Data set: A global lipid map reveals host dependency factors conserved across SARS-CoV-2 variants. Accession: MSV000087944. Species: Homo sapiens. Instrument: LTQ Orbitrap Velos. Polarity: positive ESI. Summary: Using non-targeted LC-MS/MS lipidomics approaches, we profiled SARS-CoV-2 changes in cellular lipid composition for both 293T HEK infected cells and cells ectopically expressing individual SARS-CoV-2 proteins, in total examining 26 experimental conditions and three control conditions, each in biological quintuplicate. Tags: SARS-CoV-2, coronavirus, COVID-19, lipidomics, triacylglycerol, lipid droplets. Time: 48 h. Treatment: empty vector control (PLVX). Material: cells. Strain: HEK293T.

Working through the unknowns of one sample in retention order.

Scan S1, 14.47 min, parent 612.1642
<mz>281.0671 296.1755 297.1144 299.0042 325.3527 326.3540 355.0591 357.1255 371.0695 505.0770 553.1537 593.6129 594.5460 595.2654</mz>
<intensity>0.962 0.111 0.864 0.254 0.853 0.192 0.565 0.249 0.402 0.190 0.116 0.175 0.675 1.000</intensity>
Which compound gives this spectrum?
Likely siloxane background ion. A better scan would help confirm this.

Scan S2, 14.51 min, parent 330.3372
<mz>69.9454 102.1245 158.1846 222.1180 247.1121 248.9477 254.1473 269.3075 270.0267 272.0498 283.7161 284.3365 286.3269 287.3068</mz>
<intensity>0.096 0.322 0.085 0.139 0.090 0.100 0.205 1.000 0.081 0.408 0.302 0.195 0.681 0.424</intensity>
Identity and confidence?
Ion formula C20H44NO2+; adduct and structure open. Some main peaks are unassigned, so the spectrum may be mixed.

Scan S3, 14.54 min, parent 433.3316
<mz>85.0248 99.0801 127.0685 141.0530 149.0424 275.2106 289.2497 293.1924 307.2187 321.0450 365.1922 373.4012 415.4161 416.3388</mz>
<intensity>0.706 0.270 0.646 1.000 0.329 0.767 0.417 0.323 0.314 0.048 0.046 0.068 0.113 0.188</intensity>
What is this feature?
Tentative composition C27H45O4+. A better scan would help confirm this. Some main peaks are unassigned, so the spectrum may be mixed.

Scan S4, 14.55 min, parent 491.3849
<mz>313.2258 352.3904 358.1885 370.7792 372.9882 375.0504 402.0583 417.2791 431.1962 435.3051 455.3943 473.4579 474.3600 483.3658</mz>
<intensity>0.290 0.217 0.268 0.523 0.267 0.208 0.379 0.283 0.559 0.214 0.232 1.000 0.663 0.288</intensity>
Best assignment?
Ion formula C29H51N2O4+; adduct and structure open. A better scan would help confirm this. Some main peaks are unassigned, so the spectrum may be mixed.

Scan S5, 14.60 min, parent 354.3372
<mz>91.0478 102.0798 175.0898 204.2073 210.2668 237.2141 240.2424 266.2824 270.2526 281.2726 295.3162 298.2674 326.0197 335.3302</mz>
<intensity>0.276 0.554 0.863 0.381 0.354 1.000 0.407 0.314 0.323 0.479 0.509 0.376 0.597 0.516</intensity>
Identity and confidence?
Tentative composition C22H44NO2+. A better scan would help confirm this. Some main peaks are unassigned, so the spectrum may be mixed.

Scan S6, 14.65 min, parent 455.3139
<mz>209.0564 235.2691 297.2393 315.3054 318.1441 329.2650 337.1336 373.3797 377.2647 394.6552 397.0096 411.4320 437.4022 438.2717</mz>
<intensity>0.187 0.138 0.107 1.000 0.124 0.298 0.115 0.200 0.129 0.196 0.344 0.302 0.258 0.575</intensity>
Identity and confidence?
Tentative composition C27H44NaO4+. This ion alone may not settle the call.

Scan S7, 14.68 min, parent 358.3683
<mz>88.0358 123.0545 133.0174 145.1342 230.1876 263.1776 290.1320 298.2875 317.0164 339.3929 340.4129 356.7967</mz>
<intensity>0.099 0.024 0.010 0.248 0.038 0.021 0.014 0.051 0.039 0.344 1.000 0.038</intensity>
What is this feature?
Tentative composition C22H48NO2+.

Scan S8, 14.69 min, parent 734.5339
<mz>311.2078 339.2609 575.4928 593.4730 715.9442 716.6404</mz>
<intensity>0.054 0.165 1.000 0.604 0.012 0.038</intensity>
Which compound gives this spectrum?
A weak lead: PS O-33:1, C39H76NO9P, [M+H]+.
Assigned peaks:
575.4928 C36H65NO4+•

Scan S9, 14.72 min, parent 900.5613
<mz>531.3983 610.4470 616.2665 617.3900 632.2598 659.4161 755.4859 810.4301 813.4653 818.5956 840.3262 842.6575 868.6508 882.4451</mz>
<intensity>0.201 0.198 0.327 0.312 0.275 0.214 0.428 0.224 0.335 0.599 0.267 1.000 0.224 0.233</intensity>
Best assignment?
Tentative composition C47H83NO13P+. A better scan would help confirm this. Some main peaks are unassigned, so the spectrum may be mixed.

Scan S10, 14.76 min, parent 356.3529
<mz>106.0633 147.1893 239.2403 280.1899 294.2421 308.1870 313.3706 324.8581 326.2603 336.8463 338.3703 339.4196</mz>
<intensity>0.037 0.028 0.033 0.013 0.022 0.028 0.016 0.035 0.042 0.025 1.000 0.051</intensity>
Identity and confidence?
Ion formula C22H46NO2+; adduct and structure open. Some main peaks are unassigned, so the spectrum may be mixed.

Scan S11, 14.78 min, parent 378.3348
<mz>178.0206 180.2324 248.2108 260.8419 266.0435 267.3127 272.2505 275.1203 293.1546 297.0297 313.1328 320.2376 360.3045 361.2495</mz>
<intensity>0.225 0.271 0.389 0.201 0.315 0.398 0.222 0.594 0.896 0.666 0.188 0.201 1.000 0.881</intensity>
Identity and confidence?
Tentative composition C22H45NNaO2+. This ion alone may not settle the call. Some main peaks are unassigned, so the spectrum may be mixed.

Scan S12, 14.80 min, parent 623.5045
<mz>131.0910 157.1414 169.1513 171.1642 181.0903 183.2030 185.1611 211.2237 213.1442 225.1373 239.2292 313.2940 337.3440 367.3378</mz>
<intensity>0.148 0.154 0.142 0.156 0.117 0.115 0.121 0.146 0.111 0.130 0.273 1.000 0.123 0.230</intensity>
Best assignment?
Tentative composition C41H67O4+. Some main peaks are unassigned, so the spectrum may be mixed.

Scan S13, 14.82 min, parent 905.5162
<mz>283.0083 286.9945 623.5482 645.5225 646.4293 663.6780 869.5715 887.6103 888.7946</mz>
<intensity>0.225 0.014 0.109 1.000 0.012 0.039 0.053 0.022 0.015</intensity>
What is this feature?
[M+Na]+ of PI 38:6, C47H79O13P. A better scan would help confirm this.
Assigned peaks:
283.0083 C11H7O9+

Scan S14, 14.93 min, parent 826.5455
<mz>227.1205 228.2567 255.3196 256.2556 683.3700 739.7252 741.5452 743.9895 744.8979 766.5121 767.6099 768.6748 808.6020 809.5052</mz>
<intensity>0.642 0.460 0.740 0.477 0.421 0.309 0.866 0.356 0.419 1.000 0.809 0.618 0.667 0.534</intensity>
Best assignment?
Tentative composition C41H81NO13P+. This ion alone may not settle the call. Some main peaks are unassigned, so the spectrum may be mixed.

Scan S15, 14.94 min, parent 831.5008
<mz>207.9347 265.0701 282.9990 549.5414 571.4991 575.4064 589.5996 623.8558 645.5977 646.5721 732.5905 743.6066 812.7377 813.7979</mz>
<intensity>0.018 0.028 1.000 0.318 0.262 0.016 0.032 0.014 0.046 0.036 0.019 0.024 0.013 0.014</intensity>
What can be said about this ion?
A weak lead: PI 32:1, C41H77O13P, [M+Na]+. A better scan would help confirm this.
Assigned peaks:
549.5414 C40H69+

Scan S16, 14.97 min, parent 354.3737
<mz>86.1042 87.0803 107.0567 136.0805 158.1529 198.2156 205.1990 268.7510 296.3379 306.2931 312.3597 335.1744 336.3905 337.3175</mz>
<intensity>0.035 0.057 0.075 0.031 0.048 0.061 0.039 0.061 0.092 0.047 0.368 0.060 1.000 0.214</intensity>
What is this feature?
Tentative composition C23H48NO+. A better scan would help confirm this. Some main peaks are unassigned, so the spectrum may be mixed.

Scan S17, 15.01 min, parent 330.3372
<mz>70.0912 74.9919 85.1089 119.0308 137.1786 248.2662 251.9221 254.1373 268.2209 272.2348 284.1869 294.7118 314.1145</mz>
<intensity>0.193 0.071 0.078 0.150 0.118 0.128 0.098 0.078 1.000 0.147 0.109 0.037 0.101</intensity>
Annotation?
Tentative composition C20H44NO2+. Some main peaks are unassigned, so the spectrum may be mixed.

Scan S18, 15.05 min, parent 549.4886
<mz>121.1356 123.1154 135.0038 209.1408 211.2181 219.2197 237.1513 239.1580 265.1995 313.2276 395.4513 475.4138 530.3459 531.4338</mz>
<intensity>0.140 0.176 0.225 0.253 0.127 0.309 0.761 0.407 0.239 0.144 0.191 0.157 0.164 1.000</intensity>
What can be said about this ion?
Tentative composition C35H65O4+. A better scan would help confirm this. Some main peaks are unassigned, so the spectrum may be mixed.

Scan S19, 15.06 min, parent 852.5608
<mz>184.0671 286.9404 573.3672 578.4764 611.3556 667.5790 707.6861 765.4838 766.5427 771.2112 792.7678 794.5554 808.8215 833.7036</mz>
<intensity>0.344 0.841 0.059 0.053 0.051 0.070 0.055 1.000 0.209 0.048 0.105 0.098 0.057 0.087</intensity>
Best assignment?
Tentative composition C48H79NNaO10+. This ion alone may not settle the call.

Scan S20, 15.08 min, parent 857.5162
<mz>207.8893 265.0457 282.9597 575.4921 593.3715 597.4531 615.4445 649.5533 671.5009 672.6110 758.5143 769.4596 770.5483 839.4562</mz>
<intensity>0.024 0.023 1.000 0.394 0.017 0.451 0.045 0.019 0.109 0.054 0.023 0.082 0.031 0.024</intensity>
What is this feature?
Ion formula C43H79NaO13P+; adduct and structure open. A better scan would help confirm this.

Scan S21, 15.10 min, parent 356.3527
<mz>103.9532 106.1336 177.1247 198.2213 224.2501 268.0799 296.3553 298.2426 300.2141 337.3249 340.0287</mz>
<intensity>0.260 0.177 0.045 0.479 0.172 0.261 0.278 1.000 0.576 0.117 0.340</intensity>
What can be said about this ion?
Ion C22H46NO2+, likely [M+H]+ of C22H45NO2; structure open. Some main peaks are unassigned, so the spectrum may be mixed.

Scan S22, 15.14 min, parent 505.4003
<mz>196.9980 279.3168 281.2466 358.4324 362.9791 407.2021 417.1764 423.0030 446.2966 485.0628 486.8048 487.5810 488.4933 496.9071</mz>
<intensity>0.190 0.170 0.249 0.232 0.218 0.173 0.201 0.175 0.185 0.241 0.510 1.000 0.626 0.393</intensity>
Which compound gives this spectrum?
Tentative composition C30H53N2O4+. A better scan would help confirm this. Some main peaks are unassigned, so the spectrum may be mixed.

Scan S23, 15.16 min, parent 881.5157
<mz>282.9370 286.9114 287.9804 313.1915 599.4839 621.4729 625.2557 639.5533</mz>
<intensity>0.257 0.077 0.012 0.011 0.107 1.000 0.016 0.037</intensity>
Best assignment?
Likely the lipid PI 36:4 (C45H79O13P, [M+Na]+). This ion alone may not settle the call.
Assigned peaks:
599.4839 C42H63O2+

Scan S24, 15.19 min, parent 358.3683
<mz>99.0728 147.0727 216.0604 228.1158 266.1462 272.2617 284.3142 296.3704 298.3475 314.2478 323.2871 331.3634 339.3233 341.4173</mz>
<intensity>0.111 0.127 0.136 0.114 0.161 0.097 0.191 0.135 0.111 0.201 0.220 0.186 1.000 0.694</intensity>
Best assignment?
Ion formula C22H48NO2+; adduct and structure open. Some main peaks are unassigned, so the spectrum may be mixed.

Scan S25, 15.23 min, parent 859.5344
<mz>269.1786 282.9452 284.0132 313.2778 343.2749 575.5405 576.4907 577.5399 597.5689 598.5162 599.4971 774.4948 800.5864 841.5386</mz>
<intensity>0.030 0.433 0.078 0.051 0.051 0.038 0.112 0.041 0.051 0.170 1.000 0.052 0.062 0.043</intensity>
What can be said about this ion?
Ion C45H80O13P+, likely [M+H]+ of C45H79O13P; structure open.

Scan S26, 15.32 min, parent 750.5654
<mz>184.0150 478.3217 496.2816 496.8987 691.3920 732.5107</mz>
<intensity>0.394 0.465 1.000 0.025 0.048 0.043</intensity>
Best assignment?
Tentative composition C40H81NO9P+. A better scan would help confirm this.

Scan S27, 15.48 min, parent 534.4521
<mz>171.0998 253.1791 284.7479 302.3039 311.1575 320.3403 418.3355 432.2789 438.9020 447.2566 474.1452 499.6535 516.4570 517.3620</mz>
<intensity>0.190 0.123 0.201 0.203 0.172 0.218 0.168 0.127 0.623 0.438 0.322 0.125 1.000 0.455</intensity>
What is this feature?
Tentative composition C33H60NO4+. A better scan would help confirm this. Some main peaks are unassigned, so the spectrum may be mixed.

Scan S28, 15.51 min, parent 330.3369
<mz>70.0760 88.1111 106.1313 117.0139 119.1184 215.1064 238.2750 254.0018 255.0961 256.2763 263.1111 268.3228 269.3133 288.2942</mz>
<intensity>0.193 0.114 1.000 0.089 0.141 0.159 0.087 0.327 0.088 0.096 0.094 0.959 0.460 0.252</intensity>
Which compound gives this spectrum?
Tentative composition C20H44NO2+. Some main peaks are unassigned, so the spectrum may be mixed.

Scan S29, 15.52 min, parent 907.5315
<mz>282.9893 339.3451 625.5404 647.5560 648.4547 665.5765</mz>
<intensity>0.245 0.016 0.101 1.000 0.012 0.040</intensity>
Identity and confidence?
Ion C47H81NaO13P+, likely [M+Na]+ of C47H81O13P; structure open. Class: Glycerophospholipids. A better scan would help confirm this.
